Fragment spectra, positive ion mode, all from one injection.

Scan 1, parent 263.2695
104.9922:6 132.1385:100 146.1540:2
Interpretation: Ion formula probably C14H35N2O2+. Elutes at 32.9 min.
Annotated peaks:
  m/z 132.1385 C7H18NO+

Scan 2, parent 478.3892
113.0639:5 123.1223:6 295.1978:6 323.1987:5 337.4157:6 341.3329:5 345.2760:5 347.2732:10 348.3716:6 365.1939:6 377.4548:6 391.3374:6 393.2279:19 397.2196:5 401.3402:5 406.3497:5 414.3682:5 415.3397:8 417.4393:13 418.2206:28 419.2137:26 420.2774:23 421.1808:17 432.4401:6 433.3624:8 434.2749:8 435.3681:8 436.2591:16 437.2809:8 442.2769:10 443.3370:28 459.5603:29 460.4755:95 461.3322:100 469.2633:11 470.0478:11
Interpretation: Ion formula probably C29H52NO4+. A better scan would help confirm this. Some main peaks are unassigned, so the spectrum may be mixed. Elutes at 32.9 min.

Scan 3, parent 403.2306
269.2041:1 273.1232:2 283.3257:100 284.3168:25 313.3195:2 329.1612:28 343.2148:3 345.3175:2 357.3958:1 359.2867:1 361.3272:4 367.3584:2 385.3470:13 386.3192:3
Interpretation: Ion formula probably C20H35O8+. A better scan would help confirm this. Some main peaks are unassigned, so the spectrum may be mixed. Elutes at 33.0 min.

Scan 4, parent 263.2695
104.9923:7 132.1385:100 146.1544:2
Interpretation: Ion formula probably C14H35N2O2+. Elutes at 33.3 min.
Annotated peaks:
  m/z 132.1385 C7H18NO+

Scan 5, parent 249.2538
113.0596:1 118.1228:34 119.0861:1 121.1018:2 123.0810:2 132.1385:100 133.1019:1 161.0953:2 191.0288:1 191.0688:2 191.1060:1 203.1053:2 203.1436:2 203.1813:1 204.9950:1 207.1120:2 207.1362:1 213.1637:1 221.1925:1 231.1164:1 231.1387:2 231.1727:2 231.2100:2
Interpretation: Fragments with one fitting formula: 132.1385 C7H18NO+, 118.1228 C6H16NO+. No confident formula. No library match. Elutes at 33.4 min.

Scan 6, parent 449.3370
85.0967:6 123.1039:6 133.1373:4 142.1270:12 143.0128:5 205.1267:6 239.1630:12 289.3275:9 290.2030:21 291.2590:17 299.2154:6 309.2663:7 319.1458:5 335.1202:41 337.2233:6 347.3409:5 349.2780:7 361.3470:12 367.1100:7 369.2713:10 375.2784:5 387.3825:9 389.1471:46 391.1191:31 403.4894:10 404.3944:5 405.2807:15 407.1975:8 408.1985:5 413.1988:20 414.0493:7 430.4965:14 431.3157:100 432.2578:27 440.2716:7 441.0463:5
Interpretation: Ion formula probably C26H45N2O4+. A better scan would help confirm this. Some main peaks are unassigned, so the spectrum may be mixed. Elutes at 33.4 min.

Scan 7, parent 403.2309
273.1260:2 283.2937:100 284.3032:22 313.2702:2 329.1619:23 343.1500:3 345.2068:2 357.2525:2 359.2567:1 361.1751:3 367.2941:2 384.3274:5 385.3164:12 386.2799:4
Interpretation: Ion formula probably C20H35O8+. A better scan would help confirm this. Some main peaks are unassigned, so the spectrum may be mixed. Elutes at 33.5 min.

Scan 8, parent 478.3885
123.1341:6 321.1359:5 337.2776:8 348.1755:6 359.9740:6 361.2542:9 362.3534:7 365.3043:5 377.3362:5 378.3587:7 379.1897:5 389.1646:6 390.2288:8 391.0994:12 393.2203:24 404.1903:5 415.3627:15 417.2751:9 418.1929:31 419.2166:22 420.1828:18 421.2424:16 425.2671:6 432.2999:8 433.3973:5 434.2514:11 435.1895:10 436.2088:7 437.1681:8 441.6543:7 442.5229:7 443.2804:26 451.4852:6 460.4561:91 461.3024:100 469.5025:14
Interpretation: Ion formula probably C29H52NO4+. A better scan would help confirm this. Some main peaks are unassigned, so the spectrum may be mixed. Elutes at 33.8 min.

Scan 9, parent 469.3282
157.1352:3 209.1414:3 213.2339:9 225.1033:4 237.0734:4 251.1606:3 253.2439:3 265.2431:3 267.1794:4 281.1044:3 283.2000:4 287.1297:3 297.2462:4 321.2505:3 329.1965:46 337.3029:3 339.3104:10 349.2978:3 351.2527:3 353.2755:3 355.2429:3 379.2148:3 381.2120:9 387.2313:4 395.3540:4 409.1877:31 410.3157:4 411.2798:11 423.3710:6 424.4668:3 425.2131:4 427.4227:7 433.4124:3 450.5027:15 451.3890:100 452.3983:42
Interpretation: Ion formula probably C28H46NaO4+. Another ion of the same compound would help confirm this. Elutes at 33.8 min.

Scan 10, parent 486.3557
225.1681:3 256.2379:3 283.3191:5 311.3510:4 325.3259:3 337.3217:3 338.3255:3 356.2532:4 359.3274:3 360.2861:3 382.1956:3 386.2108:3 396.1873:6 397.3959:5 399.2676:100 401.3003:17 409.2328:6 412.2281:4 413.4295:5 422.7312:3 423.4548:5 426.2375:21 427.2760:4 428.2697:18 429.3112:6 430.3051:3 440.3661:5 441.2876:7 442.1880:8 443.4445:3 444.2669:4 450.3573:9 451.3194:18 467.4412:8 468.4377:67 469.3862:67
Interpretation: Ion formula probably C30H48NO4+. A better scan would help confirm this. Some main peaks are unassigned, so the spectrum may be mixed. Elutes at 33.9 min.

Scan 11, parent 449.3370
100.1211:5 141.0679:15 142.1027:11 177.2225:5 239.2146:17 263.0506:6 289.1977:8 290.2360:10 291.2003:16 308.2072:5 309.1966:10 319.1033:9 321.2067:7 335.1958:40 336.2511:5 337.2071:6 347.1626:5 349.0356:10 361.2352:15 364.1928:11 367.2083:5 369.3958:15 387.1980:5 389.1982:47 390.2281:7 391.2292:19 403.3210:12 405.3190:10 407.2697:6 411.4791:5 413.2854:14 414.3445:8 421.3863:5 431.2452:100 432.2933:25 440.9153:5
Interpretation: Ion formula probably C26H45N2O4+. A better scan would help confirm this. Some main peaks are unassigned, so the spectrum may be mixed. Elutes at 33.9 min.

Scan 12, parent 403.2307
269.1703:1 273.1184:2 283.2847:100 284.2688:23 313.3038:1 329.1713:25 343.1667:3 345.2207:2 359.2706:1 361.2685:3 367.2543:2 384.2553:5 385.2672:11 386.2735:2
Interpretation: Ion formula probably C20H35O8+. A better scan would help confirm this. Some main peaks are unassigned, so the spectrum may be mixed. Elutes at 33.9 min.

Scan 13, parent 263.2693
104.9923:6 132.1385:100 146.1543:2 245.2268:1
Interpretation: Ion formula probably C14H35N2O2+. Elutes at 34.0 min.
Annotated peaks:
  m/z 132.1385 C7H18NO+

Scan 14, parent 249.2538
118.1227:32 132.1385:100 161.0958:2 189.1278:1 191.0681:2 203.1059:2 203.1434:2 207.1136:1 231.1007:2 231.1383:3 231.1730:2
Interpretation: Fragments with one fitting formula: 132.1385 C7H18NO+, 118.1227 C6H16NO+. No confident formula. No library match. Elutes at 34.0 min.

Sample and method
Organism or sample type: Homo sapiens
Acquired on: LTQ Velos ETD
Clinical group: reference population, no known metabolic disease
Material: blood plasma
Method: LC-MS/MS lipidomics positive mode
Project: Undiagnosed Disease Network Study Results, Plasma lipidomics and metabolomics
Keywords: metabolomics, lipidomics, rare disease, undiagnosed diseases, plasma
